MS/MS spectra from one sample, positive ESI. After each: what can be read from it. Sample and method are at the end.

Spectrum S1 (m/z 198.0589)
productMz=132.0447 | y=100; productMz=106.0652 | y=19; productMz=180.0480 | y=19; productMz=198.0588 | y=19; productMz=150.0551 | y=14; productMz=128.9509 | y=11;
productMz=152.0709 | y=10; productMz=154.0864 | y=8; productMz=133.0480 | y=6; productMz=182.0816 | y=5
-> Reads as calcium adduct ion (CaC11H12N+). Eluted at 48 s.

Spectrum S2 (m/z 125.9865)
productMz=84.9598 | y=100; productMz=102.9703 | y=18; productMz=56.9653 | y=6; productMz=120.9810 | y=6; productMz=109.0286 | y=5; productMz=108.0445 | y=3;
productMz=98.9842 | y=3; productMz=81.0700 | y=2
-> Reads as calcium adduct ion (CaC3H4NO2+). Eluted at 49 s.

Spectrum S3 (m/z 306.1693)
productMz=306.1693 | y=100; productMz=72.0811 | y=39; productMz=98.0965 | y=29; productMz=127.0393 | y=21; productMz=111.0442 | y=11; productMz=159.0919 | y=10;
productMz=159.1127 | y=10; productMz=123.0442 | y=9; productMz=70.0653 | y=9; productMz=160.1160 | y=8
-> Tentative formulas, best first: C17H24NO4+ (77% of fragment height). The first would be C17H23NO4 as [M+H]+. Under C17H24NO4+: assigned ions: 127.0393 C6H7O3+, 123.0442 C7H7O2+, 111.0442 C6H7O2+, 98.0965 C6H12N+, 72.0811 C4H10N+, 70.0653 C4H8N+. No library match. Eluted at 46 s.

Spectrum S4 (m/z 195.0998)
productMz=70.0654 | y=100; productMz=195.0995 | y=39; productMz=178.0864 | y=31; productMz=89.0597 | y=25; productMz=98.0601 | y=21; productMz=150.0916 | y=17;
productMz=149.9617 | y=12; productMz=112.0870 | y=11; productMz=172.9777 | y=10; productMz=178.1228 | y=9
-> Low-mass fragments fit 150.0916 C9H12NO+, 112.0870 C5H10N3+, 89.0597 C4H9O2+, 70.0654 C4H8N+. Possible markers: 89.0597 (polyethylene glycol unit), 70.0654 (proline immonium). No confident formula. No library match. Eluted at 48 s.

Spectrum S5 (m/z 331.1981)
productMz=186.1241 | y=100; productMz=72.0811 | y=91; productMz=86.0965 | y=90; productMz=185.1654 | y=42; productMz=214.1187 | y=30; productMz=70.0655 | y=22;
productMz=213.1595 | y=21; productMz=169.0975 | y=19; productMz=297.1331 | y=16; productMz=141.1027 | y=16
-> Tentatively Asn-Val-Val, CC(C)C(NC(=O)C(NC(=O)C(N)CC(N)=O)C(C)C)C(=O)O or a related isomer (C14H26N4O5, [M+H]+). Class: Polypeptides. Eluted at 46 s.
Chance of each structure for C14H26N4O5 [M+H]+: 37% Asn-Val-Val, CC(C)C(NC(=O)C(NC(=O)C(N)CC(N)=O)C(C)C)C(=O)O; 63% not listed
Annotated peaks: 214.1187 C9H16N3O3+; 213.1595 C11H21N2O2+; 186.1241 C8H16N3O2+; 185.1654 C10H21N2O+; 169.0975 C8H13N2O2+; 141.1027 C7H13N2O+; 86.0965 C5H12N+; 72.0811 C4H10N+; 70.0655 C4H8N+

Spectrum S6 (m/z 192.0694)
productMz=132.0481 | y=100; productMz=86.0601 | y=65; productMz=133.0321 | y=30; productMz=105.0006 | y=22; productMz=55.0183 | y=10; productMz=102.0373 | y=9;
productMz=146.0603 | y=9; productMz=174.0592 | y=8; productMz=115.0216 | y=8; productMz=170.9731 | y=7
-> Likely 3-(2-acetamidoethylsulfanyl)propanoic acid, CC(=O)NCCSCCC(=O)O (C7H13NO3S, [M+H]+). Eluted at 47 s.
Chance of each structure for C7H13NO3S [M+H]+: 72% 3-(2-acetamidoethylsulfanyl)propanoic acid, CC(=O)NCCSCCC(=O)O; 28% not listed
Annotated peaks: 174.0592 C7H12NO2S+ (loss of H2O); 133.0321 C5H9O2S+ (piece *CCSCCC(=O)O); 132.0481 C5H10NOS+ (piece *CSCCNC(C)=O); 115.0216 C5H7OS+ (loss of C2H7NO2); 105.0006 C3H5O2S+ (loss of C4H9NO); 102.0373 C4H8NS+ (loss of C3H6O3); 86.0601 C4H8NO+ (piece *CCNC(C)=O); 55.0183 C3H3O+

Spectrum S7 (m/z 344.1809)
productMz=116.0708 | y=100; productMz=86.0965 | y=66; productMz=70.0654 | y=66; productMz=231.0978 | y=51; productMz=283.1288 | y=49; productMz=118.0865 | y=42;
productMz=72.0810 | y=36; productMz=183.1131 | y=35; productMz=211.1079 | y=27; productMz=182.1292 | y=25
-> Tentatively Leu-Asp-Pro, CC(C)CC(N)C(=O)NC(CC(=O)O)C(=O)N1CCCC1C(=O)O or a related isomer (C15H25N3O6, [M+H]+). Eluted at 49 s.
Chance of each structure for C15H25N3O6 [M+H]+: 16% Leu-Asp-Pro, CC(C)CC(N)C(=O)NC(CC(=O)O)C(=O)N1CCCC1C(=O)O; 8% Ile-Asp-Pro, CCC(C)C(N)C(=O)NC(CC(=O)O)C(=O)N1CCCC1C(=O)O; 76% not listed
Annotated peaks: 283.1288 C13H19N2O5+ (loss of C2H7NO); 231.0978 C9H15N2O5+; 211.1079 C10H15N2O3+; 183.1131 C9H15N2O2+; 182.1292 C9H16N3O+; 118.0865 C5H12NO2+; 116.0708 C5H10NO2+; 86.0965 C5H12N+; 72.0810 C4H10N+; 70.0654 C4H8N+

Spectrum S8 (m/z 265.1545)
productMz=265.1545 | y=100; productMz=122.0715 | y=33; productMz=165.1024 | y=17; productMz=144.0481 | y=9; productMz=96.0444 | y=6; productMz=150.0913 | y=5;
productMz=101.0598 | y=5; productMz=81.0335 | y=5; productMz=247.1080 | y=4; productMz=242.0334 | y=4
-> The ion is C14H21N2O3+. A better scan would help confirm this. Eluted at 46 s.

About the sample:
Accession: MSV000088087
